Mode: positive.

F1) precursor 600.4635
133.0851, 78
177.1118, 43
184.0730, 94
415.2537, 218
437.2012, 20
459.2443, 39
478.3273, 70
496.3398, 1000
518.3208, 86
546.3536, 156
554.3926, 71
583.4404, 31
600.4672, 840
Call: Ion formula C30H66NO10+; adduct and structure open. Much of the strong signal is not assigned to this ion. RT 100 s.

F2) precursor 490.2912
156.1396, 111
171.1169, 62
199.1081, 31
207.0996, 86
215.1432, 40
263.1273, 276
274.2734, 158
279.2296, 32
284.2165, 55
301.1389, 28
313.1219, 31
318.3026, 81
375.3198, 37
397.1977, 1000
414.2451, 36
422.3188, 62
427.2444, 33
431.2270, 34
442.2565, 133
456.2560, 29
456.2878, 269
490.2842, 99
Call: Tentative composition C22H46NNaO7P+. This ion alone may not settle the call. Much of the strong signal is not assigned to this ion. RT 70 s.

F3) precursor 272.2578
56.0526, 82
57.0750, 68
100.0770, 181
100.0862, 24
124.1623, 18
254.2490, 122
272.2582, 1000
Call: Ion formula C16H34NO2+; adduct and structure open. This scan alone may not settle the call. RT 73 s.

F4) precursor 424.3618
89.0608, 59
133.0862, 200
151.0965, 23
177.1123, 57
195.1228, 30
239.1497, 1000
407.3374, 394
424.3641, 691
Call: [M+NH4]+ of C22H46O6; probably Laureth-5, CCCCCCCCCCCCOCCOCCOCCOCCOCCO or a near isomer. (p = 0.78). RT 105 s.
Chance of each structure for C22H46O6 [M+NH4]+: Laureth-5, CCCCCCCCCCCCOCCOCCOCCOCCOCCO: 78%; CCCCCCCCCCC(C)OCCOCCOCCOCCOCCO: 4%; other: 18%
Peak assignments: 239.1497 = C10H23O6+ (C12H27N lost); 407.3374 = C22H47O6+ (NH3 lost); 424.3641 = precursor

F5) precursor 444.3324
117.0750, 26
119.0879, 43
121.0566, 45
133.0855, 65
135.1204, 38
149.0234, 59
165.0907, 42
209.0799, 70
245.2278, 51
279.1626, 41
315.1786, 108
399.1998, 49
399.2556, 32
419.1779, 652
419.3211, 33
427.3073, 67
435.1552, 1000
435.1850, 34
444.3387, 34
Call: Tentative composition C24H46NO6+. This scan alone may not settle the call. Much of the strong signal is not assigned to this ion. RT 71 s.

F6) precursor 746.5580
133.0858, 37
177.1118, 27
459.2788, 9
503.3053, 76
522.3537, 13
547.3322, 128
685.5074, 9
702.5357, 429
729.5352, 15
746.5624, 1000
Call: Formula candidates: C41H80NO8S+ (score 0.11, explains 92%). RT 111 s.

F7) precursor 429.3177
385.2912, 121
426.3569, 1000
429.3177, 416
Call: Tentative composition C22H46NaO6+. This ion alone may not settle the call. Much of the strong signal is not assigned to this ion. RT 110 s.

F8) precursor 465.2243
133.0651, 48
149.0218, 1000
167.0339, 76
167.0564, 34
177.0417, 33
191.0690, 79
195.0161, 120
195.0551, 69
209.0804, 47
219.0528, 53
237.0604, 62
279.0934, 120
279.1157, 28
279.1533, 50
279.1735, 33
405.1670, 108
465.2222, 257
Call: Tentative composition C26H34NaO6+. This scan alone may not settle the call. (p = 0.77). RT 76 s.
Peak assignments: 133.0651 = C9H9O+; 149.0218 = C6H6NaO3+; 167.0339 = C8H7O4+; 209.0804 = C11H13O4+; 405.1670 = C23H26NaO5+ (C3H8O lost); 465.2222 = precursor

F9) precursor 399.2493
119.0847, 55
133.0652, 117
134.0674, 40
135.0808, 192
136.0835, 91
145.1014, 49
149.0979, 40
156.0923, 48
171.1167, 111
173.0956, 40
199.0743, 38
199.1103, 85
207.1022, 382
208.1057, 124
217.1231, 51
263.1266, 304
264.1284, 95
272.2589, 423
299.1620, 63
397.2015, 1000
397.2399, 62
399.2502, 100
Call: Ion formula C18H40O7P+; adduct and structure open. This scan alone may not settle the call. RT 74 s.

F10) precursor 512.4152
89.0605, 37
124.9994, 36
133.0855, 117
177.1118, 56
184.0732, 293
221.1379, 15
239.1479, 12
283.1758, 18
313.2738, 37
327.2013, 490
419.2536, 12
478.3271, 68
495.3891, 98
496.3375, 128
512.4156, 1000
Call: Precursor loses NH3 to 495.3891. Small ions: 89.0605 C4H9O2+. RT 98 s.

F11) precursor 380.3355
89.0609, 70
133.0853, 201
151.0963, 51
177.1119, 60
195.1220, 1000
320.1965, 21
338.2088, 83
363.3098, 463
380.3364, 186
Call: [M+NH4]+ of C20H42O5; probably 3,6,9,12-Tetraoxatetracosan-1-ol, CCCCCCCCCCCCOCCOCCOCCOCCO or a near isomer. Class: Organooxygen compounds. (p = 0.79). RT 112 s.
Chance of each structure for C20H42O5 [M+NH4]+: 3,6,9,12-Tetraoxatetracosan-1-ol, CCCCCCCCCCCCOCCOCCOCCOCCO: 79%; 2-[2-[2-[2-(3-methylundecoxy)ethoxy]ethoxy]ethoxy]ethanol, CCCCCCCCC(C)CCOCCOCCOCCOCCO: 4%; other: 17%
Peak assignments: 151.0963 = C6H15O4+; 195.1220 = C8H19O5+ (C12H27N lost); 363.3098 = C20H43O5+ (NH3 lost); 380.3364 = precursor

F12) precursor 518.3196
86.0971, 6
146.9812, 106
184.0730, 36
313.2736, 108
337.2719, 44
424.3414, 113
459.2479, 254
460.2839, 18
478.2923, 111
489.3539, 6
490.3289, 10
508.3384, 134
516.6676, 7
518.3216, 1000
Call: A weak lead: PC O-16:0, C24H50NO7P, [M+Na]+. (p = 0.51). RT 89 s.
Peak assignments: 146.9812 = C2H5NaO4P+; 313.2736 = C19H37O3+; 424.3414 = C23H47NNaO4+ (CH3O3P lost); 459.2479 = C21H41NaO7P+ (C3H9N lost); 490.3289 = C23H50NNaO6P+ (CO lost); 518.3216 = precursor

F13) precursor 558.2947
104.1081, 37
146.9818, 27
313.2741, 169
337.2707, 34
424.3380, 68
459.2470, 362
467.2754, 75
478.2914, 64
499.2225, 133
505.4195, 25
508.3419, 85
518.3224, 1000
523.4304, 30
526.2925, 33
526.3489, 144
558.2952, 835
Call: Tentative composition C26H50KNO7P+. This ion alone may not settle the call. (p = 0.52). RT 89 s.
Peak assignments: 313.2741 = C19H37O3+; 499.2225 = C23H41KO7P+ (C3H9N lost); 518.3224 = C26H49NO7P+ (HK lost); 558.2952 = precursor

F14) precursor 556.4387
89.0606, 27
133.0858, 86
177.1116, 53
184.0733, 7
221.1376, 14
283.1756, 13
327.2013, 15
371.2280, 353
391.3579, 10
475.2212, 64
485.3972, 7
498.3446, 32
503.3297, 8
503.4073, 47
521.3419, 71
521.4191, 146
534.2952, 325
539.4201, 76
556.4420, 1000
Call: Ion C28H62NO9+, likely [M+NH4]+ of C28H58O9; structure open. RT 94 s.

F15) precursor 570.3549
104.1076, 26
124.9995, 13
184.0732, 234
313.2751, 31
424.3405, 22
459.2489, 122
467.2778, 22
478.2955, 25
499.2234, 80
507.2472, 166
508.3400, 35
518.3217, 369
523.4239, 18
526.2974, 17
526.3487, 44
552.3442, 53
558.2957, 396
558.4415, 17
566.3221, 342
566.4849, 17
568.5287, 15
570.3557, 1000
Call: Tentative composition C30H53NO7P+. RT 90 s.

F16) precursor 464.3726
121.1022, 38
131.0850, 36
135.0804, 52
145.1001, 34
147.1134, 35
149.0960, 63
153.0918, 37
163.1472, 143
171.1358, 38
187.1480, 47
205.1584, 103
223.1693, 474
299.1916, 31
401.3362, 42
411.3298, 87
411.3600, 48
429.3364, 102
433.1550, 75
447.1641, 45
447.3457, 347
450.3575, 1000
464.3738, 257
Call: Tentative composition C28H50NO4+. This scan alone may not settle the call. (p = 0.79). RT 97 s.
Peak assignments: 135.0804 = C9H11O+; 149.0960 = C10H13O+; 163.1472 = C12H19+; 187.1480 = C14H19+; 205.1584 = C14H21O+; 223.1693 = C14H23O2+; 429.3364 = C28H45O3+ (H2O + NH3 lost); 447.3457 = C28H47O4+ (NH3 lost); 450.3575 = C27H48NO4+ (CH2 lost); 464.3738 = precursor

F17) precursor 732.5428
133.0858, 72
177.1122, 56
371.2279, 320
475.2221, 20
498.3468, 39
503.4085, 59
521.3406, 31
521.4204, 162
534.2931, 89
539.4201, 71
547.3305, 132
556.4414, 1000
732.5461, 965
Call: Tentative composition C36H78NO13+. This scan alone may not settle the call. RT 95 s.

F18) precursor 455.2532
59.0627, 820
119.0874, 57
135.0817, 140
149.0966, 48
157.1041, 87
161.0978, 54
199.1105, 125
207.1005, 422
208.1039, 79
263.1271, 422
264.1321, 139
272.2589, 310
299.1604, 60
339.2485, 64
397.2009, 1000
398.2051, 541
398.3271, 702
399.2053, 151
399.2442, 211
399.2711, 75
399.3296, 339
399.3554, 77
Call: Tentative composition C26H35N2O5+. This ion alone may not settle the call. RT 74 s.

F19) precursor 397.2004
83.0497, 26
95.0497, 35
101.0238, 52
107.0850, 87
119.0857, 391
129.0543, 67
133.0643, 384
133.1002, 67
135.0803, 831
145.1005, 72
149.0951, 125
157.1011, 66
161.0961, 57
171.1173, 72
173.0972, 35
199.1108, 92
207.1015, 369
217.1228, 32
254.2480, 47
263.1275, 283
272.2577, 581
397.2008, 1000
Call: Tentative composition C24H29O5+. (p = 0.74). RT 73 s.
Peak assignments: 95.0497 = C6H7O+; 101.0238 = C4H5O3+; 107.0850 = C8H11+; 119.0857 = C9H11+; 129.0543 = C6H9O3+; 133.0643 = C9H9O+; 133.1002 = C10H13+; 135.0803 = C9H11O+; 145.1005 = C11H13+; 149.0951 = C10H13O+; 157.1011 = C12H13+; 161.0961 = C11H13O+; 171.1173 = C13H15+; 173.0972 = C12H13O+; 199.1108 = C14H15O+ (C10H14O4 lost); 207.1015 = C12H15O3+ (C12H14O2 lost); 263.1275 = C15H19O4+ (C9H10O lost); 397.2008 = precursor

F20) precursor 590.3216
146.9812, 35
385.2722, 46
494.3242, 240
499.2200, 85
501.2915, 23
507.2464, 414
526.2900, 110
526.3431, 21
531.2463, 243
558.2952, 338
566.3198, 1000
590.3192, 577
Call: Tentative composition C30H50NNaO7P+. This ion alone may not settle the call. RT 77 s.

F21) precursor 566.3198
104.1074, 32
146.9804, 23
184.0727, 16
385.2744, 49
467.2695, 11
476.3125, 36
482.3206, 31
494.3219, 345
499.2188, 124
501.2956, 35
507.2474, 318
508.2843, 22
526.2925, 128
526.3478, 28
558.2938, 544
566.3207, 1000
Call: Ion formula C28H50NNaO7P+; adduct and structure open. RT 77 s.

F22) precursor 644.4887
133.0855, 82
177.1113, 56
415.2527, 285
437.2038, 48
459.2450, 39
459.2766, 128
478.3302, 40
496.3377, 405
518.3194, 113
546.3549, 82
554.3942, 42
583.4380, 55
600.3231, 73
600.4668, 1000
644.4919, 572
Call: Tentative composition C32H70NO11+. This scan alone may not settle the call. RT 100 s.

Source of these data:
Run type: pooled QC
Project: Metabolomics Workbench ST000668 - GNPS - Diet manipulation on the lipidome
